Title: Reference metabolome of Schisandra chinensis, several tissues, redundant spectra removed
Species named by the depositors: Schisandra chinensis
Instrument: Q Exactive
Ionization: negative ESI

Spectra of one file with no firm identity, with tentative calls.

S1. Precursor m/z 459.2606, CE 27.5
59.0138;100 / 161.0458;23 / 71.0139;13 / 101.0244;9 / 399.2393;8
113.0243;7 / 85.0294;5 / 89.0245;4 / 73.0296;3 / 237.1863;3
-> C23H39O9-; most likely C23H40O9 as [M-H]-. No structure assigned.
Peak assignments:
  59.0138: C2H3O2-
  71.0139: C3H3O2-
  85.0294: C4H5O2-
  101.0244: C4H5O3-
  113.0243: C5H5O3-
  161.0458: C6H9O5-
  399.2393: C21H35O7- (C2H4O2 lost)

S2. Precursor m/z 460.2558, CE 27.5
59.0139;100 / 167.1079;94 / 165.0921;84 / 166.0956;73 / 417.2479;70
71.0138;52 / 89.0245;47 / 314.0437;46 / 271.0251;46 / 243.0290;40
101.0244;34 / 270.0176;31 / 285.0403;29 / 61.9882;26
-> Tentative formulas, best first: C22H38NO9- 0.54. Under C22H38NO9-: fragments: 167.1079 C10H15O2-, 165.0921 C10H13O2-, 101.0244 C4H5O3-, 89.0245 C3H5O3-, 71.0138 C3H3O2-, 59.0139 C2H3O2-. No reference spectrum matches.

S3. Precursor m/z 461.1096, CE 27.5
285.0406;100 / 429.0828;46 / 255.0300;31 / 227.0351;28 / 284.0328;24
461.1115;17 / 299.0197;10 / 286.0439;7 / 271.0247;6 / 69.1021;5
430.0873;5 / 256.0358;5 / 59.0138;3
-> Tentatively O=c1c(OC2OC(CCO)C(O)C(O)C2O)c(-c2ccc(O)cc2)oc2cc(O)cc(O)c12 or a related isomer (C22H22O11, [M-H]-). Class: Flavonoids.
Peak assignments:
  227.0351: C13H7O4-
  284.0328: C15H8O6-•
  285.0406: C15H9O6-
  429.0828: C21H17O10- (CH4O lost)
  461.1115: C22H21O11- precursor
